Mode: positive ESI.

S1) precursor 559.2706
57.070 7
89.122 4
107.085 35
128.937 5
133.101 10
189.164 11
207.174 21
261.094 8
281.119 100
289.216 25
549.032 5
Fragments with one fitting formula: 133.101 C10H13+, 107.085 C8H11+, 57.070 C4H9+. No confident formula. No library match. RT 10.6 min.

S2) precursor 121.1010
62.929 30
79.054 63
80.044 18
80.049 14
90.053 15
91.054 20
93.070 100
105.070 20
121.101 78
Fragments with one fitting formula: 105.070 C8H9+, 93.070 C7H9+, 91.054 C7H7+, 79.054 C6H7+. Commonly read as 91.054 (benzyl or tropylium), though other structures fit. No confident formula. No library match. RT 10.6 min.

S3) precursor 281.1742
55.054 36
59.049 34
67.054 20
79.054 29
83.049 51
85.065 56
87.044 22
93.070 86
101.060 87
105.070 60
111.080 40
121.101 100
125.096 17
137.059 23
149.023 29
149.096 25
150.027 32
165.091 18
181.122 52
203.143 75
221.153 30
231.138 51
Fragments with one fitting formula: 121.101 C9H13+, 105.070 C8H9+, 93.070 C7H9+, 87.044 C4H7O2+, 79.054 C6H7+, 67.054 C5H7+, 59.049 C3H7O+, 55.054 C4H7+. No confident formula. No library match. RT 10.5 min.

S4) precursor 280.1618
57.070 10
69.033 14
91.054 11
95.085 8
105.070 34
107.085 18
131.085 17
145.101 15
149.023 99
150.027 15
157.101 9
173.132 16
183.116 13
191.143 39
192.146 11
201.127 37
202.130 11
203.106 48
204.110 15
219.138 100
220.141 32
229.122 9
Likely formula C16H22O4 ([M+H]+, ion C16H23O4+). What was isolated is the M+1 isotope of that ion. (p = 0.80). RT 10.3 min.

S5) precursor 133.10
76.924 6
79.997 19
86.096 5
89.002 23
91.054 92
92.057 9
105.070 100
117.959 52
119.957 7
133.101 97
Fragments with one fitting formula: 105.070 C8H9+, 91.054 C7H7+. Commonly read as 91.054 (benzyl or tropylium), though other structures fit. No confident formula. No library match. RT 10.7 min.

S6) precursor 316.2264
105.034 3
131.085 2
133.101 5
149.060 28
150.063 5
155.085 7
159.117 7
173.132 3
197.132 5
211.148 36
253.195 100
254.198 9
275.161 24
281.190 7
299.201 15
Fragments with one fitting formula: 159.117 C12H15+, 155.085 C12H11+, 133.101 C10H13+. No confident formula. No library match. RT 10.7 min.

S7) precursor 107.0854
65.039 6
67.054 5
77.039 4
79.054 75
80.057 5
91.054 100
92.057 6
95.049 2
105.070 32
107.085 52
Fragments with one fitting formula: 105.070 C8H9+, 91.054 C7H7+, 79.054 C6H7+, 67.054 C5H7+, 65.039 C5H5+. Commonly read as 91.054 (benzyl or tropylium), though other structures fit. No confident formula. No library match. RT 10.6 min.

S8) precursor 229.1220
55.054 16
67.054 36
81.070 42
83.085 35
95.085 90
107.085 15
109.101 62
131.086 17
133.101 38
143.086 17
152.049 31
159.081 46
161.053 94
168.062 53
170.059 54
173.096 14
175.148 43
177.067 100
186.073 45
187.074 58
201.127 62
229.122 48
Fragments with one fitting formula: 143.086 C11H11+, 133.101 C10H13+, 131.086 C10H11+, 109.101 C8H13+, 107.085 C8H11+, 95.085 C7H11+, 83.085 C6H11+, 81.070 C6H9+, 67.054 C5H7+, 55.054 C4H7+. No confident formula. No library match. RT 10.3 min.

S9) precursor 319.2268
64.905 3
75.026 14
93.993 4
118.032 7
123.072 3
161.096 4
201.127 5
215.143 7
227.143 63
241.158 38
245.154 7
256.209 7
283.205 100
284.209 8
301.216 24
No confident formula. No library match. RT 10.6 min.

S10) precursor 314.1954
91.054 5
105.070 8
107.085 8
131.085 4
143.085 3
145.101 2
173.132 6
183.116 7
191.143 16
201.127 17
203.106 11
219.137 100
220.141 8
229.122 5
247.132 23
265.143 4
Fragments with one fitting formula: 173.132 C13H17+, 107.085 C8H11+, 105.070 C8H9+, 91.054 C7H7+. No confident formula. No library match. RT 10.3 min.

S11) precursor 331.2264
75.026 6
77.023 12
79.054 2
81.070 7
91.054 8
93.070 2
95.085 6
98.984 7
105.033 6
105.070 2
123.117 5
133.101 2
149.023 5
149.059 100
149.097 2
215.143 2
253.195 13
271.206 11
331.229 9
Fragments with one fitting formula: 95.085 C7H11+, 91.054 C7H7+, 81.070 C6H9+, 77.023 C2H5O3+. No confident formula. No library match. RT 10.7 min.

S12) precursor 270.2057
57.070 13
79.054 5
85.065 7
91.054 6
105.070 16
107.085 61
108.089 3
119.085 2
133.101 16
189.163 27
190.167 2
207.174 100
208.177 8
Fragments with one fitting formula: 107.085 C8H11+, 79.054 C6H7+, 57.070 C4H9+. No confident formula. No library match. RT 10.6 min.

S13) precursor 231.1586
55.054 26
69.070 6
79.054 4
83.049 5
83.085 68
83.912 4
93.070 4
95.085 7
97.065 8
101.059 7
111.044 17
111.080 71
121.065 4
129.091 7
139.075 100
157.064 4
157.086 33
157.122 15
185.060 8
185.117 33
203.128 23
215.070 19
Fragments with one fitting formula: 95.085 C7H11+, 83.085 C6H11+, 69.070 C5H9+, 55.054 C4H7+. No confident formula. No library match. RT 10.7 min.

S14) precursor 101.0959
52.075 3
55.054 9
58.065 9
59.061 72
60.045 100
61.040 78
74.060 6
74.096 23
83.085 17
Fragments with one fitting formula: 83.085 C6H11+, 59.061 C2H7N2+, 58.065 C3H8N+, 55.054 C4H7+. No confident formula. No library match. RT 10.6 min.

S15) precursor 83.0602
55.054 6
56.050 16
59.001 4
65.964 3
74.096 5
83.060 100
Fragments with one fitting formula: 56.050 C3H6N+, 55.054 C4H7+. No confident formula. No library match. RT 10.3 min.

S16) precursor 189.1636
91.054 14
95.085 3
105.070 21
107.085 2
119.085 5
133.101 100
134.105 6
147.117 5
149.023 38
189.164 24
Fragments with one fitting formula: 133.101 C10H13+, 105.070 C8H9+, 91.054 C7H7+. No confident formula. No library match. RT 10.6 min.

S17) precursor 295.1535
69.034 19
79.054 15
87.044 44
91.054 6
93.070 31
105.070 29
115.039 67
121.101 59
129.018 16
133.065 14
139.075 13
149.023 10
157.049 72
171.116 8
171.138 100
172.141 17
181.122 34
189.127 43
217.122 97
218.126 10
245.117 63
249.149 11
Fragments with one fitting formula: 171.116 C13H15+, 121.101 C9H13+, 115.039 C5H7O3+, 105.070 C8H9+, 93.070 C7H9+, 91.054 C7H7+, 87.044 C4H7O2+, 79.054 C6H7+. No confident formula. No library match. RT 10.4 min.

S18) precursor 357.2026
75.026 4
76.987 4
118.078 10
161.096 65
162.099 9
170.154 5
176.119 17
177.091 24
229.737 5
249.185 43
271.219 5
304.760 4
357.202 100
No confident formula. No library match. RT 10.6 min.

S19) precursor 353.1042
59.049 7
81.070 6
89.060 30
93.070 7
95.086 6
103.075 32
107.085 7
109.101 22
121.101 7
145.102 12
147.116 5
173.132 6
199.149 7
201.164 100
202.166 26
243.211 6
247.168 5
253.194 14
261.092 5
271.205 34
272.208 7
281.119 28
Fragments with one fitting formula: 173.132 C13H17+, 147.116 C11H15+, 145.102 C11H13+, 121.101 C9H13+, 109.101 C8H13+, 107.085 C8H11+, 95.086 C7H11+, 93.070 C7H9+, 89.060 C4H9O2+, 81.070 C6H9+, 59.049 C3H7O+. Commonly read as 89.060 (polyethylene glycol unit), though other structures fit. No confident formula. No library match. RT 10.6 min.

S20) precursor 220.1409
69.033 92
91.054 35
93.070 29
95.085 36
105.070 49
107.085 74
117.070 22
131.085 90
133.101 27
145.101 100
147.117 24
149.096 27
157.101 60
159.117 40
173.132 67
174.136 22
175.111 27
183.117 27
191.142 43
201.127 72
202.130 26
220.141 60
The ion is C14H19O2+. What was isolated is the M+1 isotope of that ion. (p = 0.98). RT 10.3 min.

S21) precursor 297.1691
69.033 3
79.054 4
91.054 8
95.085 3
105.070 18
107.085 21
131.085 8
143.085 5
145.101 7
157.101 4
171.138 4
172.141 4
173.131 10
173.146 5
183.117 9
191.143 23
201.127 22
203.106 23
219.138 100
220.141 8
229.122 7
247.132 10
Fragments with one fitting formula: 145.101 C11H13+, 131.085 C10H11+, 107.085 C8H11+, 105.070 C8H9+, 91.054 C7H7+. No confident formula. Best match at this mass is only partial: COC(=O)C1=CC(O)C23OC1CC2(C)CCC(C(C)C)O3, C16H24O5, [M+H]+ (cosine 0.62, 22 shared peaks). RT 10.3 min.

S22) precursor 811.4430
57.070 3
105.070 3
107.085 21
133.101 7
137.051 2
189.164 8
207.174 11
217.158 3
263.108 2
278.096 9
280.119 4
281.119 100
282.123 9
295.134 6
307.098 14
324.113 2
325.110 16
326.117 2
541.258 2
Fragments with one fitting formula: 133.101 C10H13+, 107.085 C8H11+. No confident formula. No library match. RT 10.6 min.

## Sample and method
The study covers: Bacteria, Fungi
Instrument: Q Exactive Plus
Preparation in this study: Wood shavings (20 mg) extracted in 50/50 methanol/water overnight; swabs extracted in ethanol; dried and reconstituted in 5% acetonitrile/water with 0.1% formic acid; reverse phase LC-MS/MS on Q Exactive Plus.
Study design: Thirty wood species were naturally inoculated, wetted and held at high humidity to study how wood extractive chemistry relates to microbial growth. Wood shavings and surface swab extracts were profiled by reverse phase LC-MS/MS.
This injection: extract: ethanol swab extract; method: reverse phase LC-MS/MS, Q Exactive Plus; material: surface swab extract (ethanol) of wetted wood coupon
Dataset: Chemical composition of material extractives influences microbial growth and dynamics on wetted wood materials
